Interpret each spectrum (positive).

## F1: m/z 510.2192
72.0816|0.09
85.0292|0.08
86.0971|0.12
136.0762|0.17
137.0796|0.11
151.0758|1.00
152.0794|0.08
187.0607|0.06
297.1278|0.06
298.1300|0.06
Likely formula C21H32O13 ([M+NH4]+, ion C21H36NO13+). Estimated probability 0.84. It comes off at 6.4 min.
Peak formulas, by exact mass: 298.1300 C14H20NO6+; 187.0607 C8H11O5+; 151.0758 C9H11O2+; 85.0292 C4H5O2+

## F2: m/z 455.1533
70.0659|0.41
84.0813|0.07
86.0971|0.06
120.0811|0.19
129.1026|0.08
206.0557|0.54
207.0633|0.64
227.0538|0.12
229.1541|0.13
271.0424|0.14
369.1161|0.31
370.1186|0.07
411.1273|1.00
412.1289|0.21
By mass alone: 129.1026 C6H13N2O+, 120.0811 C8H10N+, 86.0971 C5H12N+, 84.0813 C5H10N+, 70.0659 C4H8N+. Commonly read as 120.0811 (phenylalanine immonium), 70.0659 (proline immonium), though other structures fit. No formula scored well. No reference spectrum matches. It comes off at 5.7 min.

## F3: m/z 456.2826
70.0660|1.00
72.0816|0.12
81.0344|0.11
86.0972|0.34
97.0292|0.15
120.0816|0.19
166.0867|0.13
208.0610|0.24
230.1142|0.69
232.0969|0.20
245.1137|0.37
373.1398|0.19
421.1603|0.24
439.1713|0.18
Likely formula C21H37N5O6 ([M+H]+, ion C21H38N5O6+). A better scan would help confirm this. Estimated probability 0.93. It comes off at 6.0 min.
Peak formulas, by exact mass: 245.1137 C10H17N2O5+; 232.0969 C11H12N4O2+•; 230.1142 C9H16N3O4+; 208.0610 C10H10NO4+; 166.0867 C9H12NO2+; 120.0816 C8H10N+; 97.0292 C5H5O2+; 86.0972 C5H12N+; 81.0344 C5H5O+; 72.0816 C4H10N+; 70.0660 C4H8N+

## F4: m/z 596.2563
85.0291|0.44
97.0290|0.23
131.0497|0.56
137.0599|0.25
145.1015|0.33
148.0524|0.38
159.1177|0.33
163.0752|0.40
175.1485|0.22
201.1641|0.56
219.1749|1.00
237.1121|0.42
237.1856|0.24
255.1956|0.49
Tentative composition C25H42NO15+. Estimated probability 0.54. It comes off at 6.1 min.
Peak formulas, by exact mass: 237.1856 C15H25O2+; 219.1749 C15H23O+; 201.1641 C15H21+; 175.1485 C13H19+; 159.1177 C12H15+; 148.0524 C9H8O2+•; 145.1015 C11H13+; 137.0599 C8H9O2+; 131.0497 C9H7O+; 97.0290 C5H5O2+; 85.0291 C4H5O2+

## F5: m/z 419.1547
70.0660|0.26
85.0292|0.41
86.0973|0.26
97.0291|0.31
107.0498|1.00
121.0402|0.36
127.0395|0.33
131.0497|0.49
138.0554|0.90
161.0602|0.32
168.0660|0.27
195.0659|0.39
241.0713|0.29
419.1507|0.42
Tentative composition C17H24N4NaO7+. Another ion of the same compound would help confirm this. Estimated probability 0.74. It comes off at 5.6 min.
Peak formulas, by exact mass: 168.0660 C8H10NO3+; 161.0602 C10H9O2+; 138.0554 C7H8NO2+; 131.0497 C9H7O+; 127.0395 C6H7O3+; 121.0402 C6H5N2O+; 107.0498 C7H7O+; 97.0291 C5H5O2+; 86.0973 C5H12N+; 85.0292 C4H5O2+; 70.0660 C4H8N+

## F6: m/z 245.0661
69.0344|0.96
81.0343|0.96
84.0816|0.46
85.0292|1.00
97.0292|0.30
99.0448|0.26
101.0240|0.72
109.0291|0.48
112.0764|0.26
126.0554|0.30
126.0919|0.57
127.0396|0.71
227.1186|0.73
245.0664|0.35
Mass differences fit C6H8O6 to 69.0344. By mass alone: 127.0396 C6H7O3+, 126.0554 C6H8NO2+, 109.0291 C6H5O2+, 101.0240 C4H5O3+, 99.0448 C5H7O2+, 97.0292 C5H5O2+, 85.0292 C4H5O2+, 81.0343 C5H5O+. No formula scored well. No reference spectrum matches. It comes off at 5.2 min.

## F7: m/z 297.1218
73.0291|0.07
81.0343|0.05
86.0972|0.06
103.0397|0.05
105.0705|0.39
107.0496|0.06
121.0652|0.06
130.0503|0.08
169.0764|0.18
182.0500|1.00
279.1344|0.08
Ion formula C15H18N2NaO3+; adduct and structure open. Another ion of the same compound would help confirm this. Much of the strong signal is not assigned to this ion. It comes off at 6.5 min.

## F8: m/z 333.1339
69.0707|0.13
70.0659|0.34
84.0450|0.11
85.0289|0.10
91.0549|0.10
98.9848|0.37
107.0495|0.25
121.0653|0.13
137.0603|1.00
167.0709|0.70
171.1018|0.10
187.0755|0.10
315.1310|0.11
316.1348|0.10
Possibly a dimer of the ion at 167.0709. By mass alone: 121.0653 C8H9O+, 107.0495 C7H7O+, 91.0549 C7H7+, 85.0289 C4H5O2+, 84.0450 C4H6NO+, 70.0659 C4H8N+, 69.0707 C5H9+. Commonly read as 70.0659 (proline immonium), though other structures fit. No formula scored well. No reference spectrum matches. It comes off at 6.2 min.

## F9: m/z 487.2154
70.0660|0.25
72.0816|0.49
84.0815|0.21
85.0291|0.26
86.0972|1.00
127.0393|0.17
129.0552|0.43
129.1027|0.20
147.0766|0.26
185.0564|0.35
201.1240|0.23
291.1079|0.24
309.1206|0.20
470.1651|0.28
By mass alone: 129.1027 C6H13N2O+, 129.0552 C6H9O3+, 127.0393 C6H7O3+, 86.0972 C5H12N+, 85.0291 C4H5O2+, 84.0815 C5H10N+, 72.0816 C4H10N+, 70.0660 C4H8N+. Commonly read as 86.0972 (leucine or isoleucine immonium), 84.0815 (lysine or pipecolate immonium), 70.0660 (proline immonium), though other structures fit. Formula candidates: C19H31N6O9+ 0.11. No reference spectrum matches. It comes off at 5.6 min.

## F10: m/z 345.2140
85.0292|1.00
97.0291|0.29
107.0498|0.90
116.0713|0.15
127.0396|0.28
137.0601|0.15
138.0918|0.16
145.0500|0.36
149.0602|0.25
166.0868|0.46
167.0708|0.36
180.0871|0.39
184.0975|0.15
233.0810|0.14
By mass alone: 145.0500 C6H9O4+, 138.0918 C8H12NO+, 127.0396 C6H7O3+, 116.0713 C5H10NO2+, 107.0498 C7H7O+, 97.0291 C5H5O2+, 85.0292 C4H5O2+. Formula candidates: C15H29N4O5+ 0.38. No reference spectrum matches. It comes off at 5.6 min.

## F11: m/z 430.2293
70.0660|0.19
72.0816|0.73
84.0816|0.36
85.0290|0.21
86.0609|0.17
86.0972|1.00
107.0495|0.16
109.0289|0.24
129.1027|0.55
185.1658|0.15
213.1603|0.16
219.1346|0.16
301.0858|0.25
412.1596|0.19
By mass alone: 129.1027 C6H13N2O+, 109.0289 C6H5O2+, 107.0495 C7H7O+, 86.0972 C5H12N+, 86.0609 C4H8NO+, 85.0290 C4H5O2+, 84.0816 C5H10N+, 72.0816 C4H10N+, 70.0660 C4H8N+. Commonly read as 86.0972 (leucine or isoleucine immonium), 84.0816 (lysine or pipecolate immonium), 70.0660 (proline immonium), though other structures fit. No formula scored well. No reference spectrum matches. It comes off at 6.5 min.

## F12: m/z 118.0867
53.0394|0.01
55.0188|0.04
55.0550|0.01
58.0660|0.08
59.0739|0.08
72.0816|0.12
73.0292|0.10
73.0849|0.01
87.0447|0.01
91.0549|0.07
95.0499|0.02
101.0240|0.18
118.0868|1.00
Ion formula C5H12NO2+; adduct and structure open. Estimated probability 0.96. It comes off at 5.5 min.
Peak formulas, by exact mass: 118.0868 precursor; 87.0447 C4H7O2+; 73.0292 C3H5O2+; 72.0816 C4H10N+; 58.0660 C3H8N+; 55.0550 C4H7+; 55.0188 C3H3O+; 53.0394 C4H5+

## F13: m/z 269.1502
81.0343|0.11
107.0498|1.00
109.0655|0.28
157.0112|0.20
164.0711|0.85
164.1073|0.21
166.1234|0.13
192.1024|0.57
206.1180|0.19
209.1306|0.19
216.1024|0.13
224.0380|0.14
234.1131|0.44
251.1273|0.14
Likely formula C13H17NO4 ([M+NH4]+, ion C13H21N2O4+). Estimated probability 0.86. It comes off at 6.3 min.
Peak formulas, by exact mass: 234.1131 C13H16NO3+; 216.1024 C13H14NO2+; 209.1306 C11H17N2O2+; 206.1180 C12H16NO2+; 192.1024 C11H14NO2+; 166.1234 C10H16NO+; 164.1073 C10H14NO+; 164.0711 C9H10NO2+; 109.0655 C7H9O+; 107.0498 C7H7O+; 81.0343 C5H5O+

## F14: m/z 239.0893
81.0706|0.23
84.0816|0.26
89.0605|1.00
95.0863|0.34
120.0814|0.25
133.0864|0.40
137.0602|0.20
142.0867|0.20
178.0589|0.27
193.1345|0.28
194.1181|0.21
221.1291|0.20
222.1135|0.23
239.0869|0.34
By mass alone: 133.0864 C6H13O3+, 120.0814 C8H10N+, 95.0863 C7H11+, 89.0605 C4H9O2+, 84.0816 C5H10N+, 81.0706 C6H9+. Commonly read as 133.0864 (polyethylene glycol unit), 120.0814 (phenylalanine immonium), 89.0605 (polyethylene glycol unit), though other structures fit. No formula scored well. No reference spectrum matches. It comes off at 6.3 min.

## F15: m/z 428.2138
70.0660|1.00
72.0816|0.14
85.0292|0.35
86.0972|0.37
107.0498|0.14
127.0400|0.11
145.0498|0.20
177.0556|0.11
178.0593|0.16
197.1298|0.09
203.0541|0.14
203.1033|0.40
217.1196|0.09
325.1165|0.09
Ion formula C17H34NO11+; adduct and structure open. A better scan would help confirm this. Estimated probability 0.98. It comes off at 6.2 min.
Peak formulas, by exact mass: 177.0556 C10H9O3+; 145.0498 C6H9O4+; 127.0400 C6H7O3+; 107.0498 C7H7O+; 85.0292 C4H5O2+

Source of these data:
Sample origin: Cyrtopodium glutiniferum
Acquired on: Q Exactive Plus
Preparation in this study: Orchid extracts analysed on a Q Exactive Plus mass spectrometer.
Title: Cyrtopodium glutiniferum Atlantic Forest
